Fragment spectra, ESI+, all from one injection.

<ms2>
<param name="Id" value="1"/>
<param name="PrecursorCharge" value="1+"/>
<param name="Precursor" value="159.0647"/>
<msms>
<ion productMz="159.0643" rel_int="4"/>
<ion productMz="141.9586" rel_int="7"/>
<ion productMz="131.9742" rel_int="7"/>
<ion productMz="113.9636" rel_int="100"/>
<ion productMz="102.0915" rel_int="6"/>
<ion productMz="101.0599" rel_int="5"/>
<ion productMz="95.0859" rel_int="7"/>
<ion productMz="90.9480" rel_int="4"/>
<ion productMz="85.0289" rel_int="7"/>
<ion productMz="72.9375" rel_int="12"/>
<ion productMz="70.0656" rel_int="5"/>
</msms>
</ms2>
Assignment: Likely inorganic or metal-containing ion. Estimated probability 0.80. Eluted at 104 s.

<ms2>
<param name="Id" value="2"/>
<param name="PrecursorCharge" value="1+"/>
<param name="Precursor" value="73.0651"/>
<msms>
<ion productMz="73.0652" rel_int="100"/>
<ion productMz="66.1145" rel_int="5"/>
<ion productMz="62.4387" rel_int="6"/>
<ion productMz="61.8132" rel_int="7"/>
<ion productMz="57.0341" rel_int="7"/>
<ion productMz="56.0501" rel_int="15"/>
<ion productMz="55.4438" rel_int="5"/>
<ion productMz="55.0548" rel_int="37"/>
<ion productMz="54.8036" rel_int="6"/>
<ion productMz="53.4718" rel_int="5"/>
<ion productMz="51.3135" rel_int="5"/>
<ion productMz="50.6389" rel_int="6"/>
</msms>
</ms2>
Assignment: Ion C4H9O+, likely [M+H]+ of C4H8O; structure open. Eluted at 108 s.

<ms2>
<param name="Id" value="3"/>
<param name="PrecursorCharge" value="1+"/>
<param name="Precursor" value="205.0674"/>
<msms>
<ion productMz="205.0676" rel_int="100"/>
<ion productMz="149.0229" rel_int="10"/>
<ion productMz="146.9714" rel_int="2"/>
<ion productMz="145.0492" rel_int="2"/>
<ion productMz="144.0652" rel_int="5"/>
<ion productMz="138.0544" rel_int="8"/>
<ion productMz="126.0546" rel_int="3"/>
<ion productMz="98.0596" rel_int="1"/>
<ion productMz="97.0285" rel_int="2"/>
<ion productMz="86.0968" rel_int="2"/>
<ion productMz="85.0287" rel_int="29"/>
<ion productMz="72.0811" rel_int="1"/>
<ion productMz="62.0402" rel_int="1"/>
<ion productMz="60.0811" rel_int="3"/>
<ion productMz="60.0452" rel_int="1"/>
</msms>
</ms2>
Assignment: Likely Mannitol, OCC(O)C(O)C(O)C(O)CO or a close isomer (C6H14O6, [M+Na]+). Estimated probability 0.79. Eluted at 105 s.
Ranked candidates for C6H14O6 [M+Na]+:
- 0.79 Mannitol, OCC(O)C(O)C(O)C(O)CO
- 0.21 none of these
Peaks:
- m/z 205.0676 C6H14NaO6+ (precursor)
- m/z 145.0492 C6H9O4+ (loss of H5NaO2)
- m/z 97.0285 C5H5O2+
- m/z 85.0287 C4H5O2+

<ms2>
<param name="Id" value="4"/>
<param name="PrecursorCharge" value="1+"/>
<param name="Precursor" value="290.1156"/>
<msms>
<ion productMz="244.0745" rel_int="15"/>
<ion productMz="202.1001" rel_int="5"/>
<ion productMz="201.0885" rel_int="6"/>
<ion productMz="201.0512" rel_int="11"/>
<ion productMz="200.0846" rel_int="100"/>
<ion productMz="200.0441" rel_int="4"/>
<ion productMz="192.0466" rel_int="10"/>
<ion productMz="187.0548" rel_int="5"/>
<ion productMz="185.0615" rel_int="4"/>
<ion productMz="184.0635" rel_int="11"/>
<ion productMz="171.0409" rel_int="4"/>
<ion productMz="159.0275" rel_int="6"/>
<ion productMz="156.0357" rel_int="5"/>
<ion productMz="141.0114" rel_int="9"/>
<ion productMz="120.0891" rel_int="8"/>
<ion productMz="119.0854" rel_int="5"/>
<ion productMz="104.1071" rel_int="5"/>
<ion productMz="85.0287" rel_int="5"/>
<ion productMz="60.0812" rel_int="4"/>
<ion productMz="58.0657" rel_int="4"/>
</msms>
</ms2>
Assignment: Losses from the precursor: C2H6O to 244.0745. Tentative formulas, best first: C11H20N3O4S+ 0.35. Eluted at 109 s.

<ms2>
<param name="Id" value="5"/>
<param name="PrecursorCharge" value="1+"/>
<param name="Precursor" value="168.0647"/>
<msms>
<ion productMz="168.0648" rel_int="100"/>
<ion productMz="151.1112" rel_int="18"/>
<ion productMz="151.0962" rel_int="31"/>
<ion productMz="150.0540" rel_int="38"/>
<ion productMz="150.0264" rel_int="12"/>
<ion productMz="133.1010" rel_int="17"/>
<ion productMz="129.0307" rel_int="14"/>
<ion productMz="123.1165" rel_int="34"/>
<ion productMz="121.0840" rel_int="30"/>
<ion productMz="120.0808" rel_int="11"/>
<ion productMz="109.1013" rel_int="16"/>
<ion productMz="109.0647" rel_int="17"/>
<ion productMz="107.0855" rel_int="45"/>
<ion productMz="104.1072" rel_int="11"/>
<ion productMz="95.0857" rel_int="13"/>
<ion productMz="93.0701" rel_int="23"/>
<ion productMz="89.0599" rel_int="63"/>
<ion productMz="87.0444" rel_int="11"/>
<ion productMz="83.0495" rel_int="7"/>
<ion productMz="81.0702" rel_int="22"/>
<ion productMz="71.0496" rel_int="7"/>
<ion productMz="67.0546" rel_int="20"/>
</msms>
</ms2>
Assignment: Ion C8H10NO3+, likely [M+H]+ of C8H9NO3; structure open. Eluted at 103 s.

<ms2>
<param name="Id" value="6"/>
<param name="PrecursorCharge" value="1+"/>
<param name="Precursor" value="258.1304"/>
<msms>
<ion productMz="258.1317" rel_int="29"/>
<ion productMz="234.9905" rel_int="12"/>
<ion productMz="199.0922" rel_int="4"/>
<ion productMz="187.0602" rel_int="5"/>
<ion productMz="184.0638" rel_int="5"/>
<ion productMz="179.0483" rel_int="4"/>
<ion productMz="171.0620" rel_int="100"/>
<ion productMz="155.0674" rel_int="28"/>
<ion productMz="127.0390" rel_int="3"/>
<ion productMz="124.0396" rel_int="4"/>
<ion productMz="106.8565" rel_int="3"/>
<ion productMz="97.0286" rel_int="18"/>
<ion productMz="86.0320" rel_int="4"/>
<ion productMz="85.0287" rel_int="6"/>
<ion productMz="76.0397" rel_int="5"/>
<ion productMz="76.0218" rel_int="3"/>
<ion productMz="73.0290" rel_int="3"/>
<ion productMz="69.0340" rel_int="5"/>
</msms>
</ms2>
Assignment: By mass alone: 76.0397 C2H6NO2+. Eluted at 109 s.

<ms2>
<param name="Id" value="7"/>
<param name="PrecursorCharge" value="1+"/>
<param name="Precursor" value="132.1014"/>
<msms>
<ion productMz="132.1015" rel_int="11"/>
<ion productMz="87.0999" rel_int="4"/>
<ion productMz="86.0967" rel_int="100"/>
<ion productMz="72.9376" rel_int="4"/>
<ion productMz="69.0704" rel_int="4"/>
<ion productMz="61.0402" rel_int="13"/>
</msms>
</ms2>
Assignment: Tentatively Isoleucine, CCC(C)C(N)C(=O)O or a related isomer (C6H13NO2, [M+H]+). Class: Carboxylic acids and derivatives. Estimated probability 0.60. Eluted at 108 s.
Ranked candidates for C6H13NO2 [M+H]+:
- 0.60 Isoleucine, CCC(C)C(N)C(=O)O
- 0.06 Leucine, CC(C)CC(N)C(=O)O
- 0.34 none of these
Peaks:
- m/z 132.1015 C6H14NO2+ (precursor)
- m/z 86.0967 C5H12N+ (loss of CH2O2)
- m/z 69.0704 C5H9+ (loss of CH5NO2)

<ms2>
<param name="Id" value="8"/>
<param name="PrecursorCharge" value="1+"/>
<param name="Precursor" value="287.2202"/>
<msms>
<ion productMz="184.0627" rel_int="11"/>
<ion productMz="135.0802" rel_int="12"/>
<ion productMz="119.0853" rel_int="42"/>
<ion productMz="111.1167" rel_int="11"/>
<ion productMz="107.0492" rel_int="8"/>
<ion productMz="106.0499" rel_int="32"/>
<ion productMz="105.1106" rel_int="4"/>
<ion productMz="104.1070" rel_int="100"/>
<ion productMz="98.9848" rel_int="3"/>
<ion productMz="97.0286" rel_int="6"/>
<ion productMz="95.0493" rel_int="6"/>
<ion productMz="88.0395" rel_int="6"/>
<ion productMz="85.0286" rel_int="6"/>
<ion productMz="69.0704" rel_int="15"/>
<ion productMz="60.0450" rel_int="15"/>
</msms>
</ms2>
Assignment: Composition C16H31O4+; not identified further. A better scan would help confirm this. Some main peaks are unassigned, so the spectrum may be mixed. Eluted at 105 s.

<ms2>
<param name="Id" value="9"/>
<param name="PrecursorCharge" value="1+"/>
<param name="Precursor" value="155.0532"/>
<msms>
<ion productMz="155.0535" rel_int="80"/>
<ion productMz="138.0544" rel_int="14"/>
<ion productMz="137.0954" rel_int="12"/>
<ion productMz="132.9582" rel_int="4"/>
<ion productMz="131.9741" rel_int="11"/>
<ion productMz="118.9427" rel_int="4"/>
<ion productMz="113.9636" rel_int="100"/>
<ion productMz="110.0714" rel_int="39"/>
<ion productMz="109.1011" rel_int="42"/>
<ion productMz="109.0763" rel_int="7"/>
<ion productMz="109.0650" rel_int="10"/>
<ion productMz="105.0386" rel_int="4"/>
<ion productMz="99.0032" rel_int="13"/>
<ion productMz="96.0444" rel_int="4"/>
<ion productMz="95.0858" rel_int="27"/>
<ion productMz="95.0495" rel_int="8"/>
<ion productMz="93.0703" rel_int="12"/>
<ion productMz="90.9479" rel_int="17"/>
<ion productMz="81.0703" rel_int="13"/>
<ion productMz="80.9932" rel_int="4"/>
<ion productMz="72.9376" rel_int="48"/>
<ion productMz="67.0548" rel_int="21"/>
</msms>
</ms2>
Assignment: Tentative composition C3H8N4NaO2+. The call may need more than this one scan. Some main peaks are unassigned, so the spectrum may be mixed. Eluted at 107 s.

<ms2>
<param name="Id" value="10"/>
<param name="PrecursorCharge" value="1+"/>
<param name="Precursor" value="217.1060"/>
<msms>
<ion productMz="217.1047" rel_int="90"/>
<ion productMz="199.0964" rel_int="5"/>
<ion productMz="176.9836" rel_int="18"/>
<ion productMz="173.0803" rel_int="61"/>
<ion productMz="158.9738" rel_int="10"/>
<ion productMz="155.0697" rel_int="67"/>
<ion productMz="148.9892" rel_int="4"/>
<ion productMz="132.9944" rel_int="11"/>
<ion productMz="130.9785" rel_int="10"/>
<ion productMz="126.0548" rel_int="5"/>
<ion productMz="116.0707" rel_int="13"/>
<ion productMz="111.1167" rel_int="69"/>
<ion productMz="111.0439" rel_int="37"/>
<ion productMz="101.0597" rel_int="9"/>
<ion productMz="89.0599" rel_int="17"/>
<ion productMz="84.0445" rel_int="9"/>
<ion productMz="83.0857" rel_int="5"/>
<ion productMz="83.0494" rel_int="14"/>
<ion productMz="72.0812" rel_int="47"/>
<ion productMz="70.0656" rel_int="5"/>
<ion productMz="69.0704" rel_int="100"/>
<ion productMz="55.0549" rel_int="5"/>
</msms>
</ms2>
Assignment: By mass alone: 111.1167 C8H15+, 111.0439 C6H7O2+, 101.0597 C5H9O2+, 89.0599 C4H9O2+, 84.0445 C4H6NO+, 83.0494 C5H7O+, 72.0812 C4H10N+, 69.0704 C5H9+. Possible markers: 89.0599 (polyethylene glycol unit). Eluted at 107 s.

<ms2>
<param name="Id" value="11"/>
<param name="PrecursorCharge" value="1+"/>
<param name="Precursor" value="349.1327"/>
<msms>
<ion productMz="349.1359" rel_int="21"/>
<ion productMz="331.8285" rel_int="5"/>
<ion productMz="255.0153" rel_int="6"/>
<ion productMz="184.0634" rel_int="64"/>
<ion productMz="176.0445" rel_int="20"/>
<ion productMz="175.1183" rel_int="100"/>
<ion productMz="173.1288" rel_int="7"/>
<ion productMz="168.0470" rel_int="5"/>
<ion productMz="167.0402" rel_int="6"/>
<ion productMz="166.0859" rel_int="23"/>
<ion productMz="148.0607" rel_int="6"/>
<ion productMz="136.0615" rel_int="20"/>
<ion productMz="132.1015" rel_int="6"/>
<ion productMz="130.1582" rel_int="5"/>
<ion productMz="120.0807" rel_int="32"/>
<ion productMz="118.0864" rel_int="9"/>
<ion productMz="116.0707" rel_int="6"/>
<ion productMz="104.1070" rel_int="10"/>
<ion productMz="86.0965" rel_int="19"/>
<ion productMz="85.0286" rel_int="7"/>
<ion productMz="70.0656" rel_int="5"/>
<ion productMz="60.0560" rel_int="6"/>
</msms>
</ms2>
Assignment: By mass alone: 136.0615 C5H6N5+, 130.1582 C8H20N+, 120.0807 C8H10N+, 118.0864 C5H12NO2+, 116.0707 C5H10NO2+, 104.1070 C5H14NO+, 86.0965 C5H12N+, 85.0286 C4H5O2+, 70.0656 C4H8N+. Possible markers: 136.0615 (protonated adenine), 120.0807 (phenylalanine immonium), 86.0965 (leucine or isoleucine immonium). Eluted at 104 s.

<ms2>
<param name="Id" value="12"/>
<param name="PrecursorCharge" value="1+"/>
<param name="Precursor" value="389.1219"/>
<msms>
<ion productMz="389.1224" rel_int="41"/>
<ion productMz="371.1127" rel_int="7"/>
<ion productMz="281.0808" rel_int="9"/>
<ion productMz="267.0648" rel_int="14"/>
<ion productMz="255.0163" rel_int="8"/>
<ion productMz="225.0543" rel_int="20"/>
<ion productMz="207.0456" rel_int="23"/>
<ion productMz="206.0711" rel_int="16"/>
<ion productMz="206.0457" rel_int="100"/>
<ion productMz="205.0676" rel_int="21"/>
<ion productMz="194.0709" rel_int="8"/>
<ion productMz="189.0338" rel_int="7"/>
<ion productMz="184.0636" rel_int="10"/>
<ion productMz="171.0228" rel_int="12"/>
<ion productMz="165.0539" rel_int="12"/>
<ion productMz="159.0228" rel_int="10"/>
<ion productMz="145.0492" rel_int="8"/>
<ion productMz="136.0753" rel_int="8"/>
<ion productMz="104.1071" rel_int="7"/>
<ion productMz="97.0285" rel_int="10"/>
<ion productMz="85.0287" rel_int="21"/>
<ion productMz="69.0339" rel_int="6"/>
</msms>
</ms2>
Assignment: By mass alone: 104.1071 C5H14NO+, 97.0285 C5H5O2+, 85.0287 C4H5O2+, 69.0339 C4H5O+. Eluted at 106 s.

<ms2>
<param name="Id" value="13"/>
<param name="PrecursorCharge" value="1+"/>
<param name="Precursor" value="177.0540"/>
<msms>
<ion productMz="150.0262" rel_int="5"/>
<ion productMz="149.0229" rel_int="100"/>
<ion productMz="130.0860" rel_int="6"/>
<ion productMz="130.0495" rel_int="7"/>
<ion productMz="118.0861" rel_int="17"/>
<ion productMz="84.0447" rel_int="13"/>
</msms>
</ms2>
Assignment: Tentatively Monoethyl phthalate, CCOC(=O)c1ccccc1C(=O)O (C10H10O4, [M+H-H2O]+). Estimated probability 0.69. Eluted at 104 s.
Ranked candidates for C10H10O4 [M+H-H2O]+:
- 0.69 Monoethyl phthalate, CCOC(=O)c1ccccc1C(=O)O
- 0.31 none of these
Peaks:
- m/z 149.0229 C8H5O3+ (loss of C2H4)

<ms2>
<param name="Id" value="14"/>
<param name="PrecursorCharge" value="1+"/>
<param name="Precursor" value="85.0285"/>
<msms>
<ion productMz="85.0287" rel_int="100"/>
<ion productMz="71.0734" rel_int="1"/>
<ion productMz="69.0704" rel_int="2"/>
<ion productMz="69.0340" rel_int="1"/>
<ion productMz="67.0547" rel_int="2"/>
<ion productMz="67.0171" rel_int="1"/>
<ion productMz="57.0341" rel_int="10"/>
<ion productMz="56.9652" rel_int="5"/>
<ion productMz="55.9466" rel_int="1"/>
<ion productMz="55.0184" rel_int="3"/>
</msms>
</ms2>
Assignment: Ion C4H5O2+, likely [M+H]+ of C4H4O2; structure open. Estimated probability 0.81. Eluted at 108 s.
Peaks:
- m/z 85.0287 C4H5O2+ (precursor)
- m/z 67.0171 C4H3O+ (loss of H2O)
- m/z 57.0341 C3H5O+ (loss of CO)
- m/z 55.0184 C3H3O+ (loss of CH2O)

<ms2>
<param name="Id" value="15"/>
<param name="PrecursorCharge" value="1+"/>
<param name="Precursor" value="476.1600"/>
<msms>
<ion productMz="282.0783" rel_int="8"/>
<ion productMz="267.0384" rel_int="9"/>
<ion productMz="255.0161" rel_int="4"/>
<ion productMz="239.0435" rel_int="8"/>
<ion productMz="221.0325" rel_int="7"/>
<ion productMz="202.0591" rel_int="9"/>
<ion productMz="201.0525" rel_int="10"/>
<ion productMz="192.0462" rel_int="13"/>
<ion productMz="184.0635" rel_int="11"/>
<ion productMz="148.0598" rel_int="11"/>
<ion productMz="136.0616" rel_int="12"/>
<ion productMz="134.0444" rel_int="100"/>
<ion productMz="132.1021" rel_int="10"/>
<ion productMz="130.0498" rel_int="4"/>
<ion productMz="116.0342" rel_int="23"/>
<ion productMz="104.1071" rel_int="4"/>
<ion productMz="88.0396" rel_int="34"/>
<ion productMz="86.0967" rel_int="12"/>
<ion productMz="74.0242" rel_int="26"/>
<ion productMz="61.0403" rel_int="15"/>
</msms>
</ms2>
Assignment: By mass alone: 132.1021 C6H14NO2+, 116.0342 C4H6NO3+, 88.0396 C3H6NO2+, 86.0967 C5H12N+, 74.0242 C2H4NO2+. Eluted at 104 s.

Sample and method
Listed for the study as a whole: Bacteria, Fungi
Mass spectrometer: Q Exactive Plus
Sample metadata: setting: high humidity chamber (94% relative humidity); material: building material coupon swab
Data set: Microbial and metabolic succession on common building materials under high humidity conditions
Keywords: metabolomics, built environment
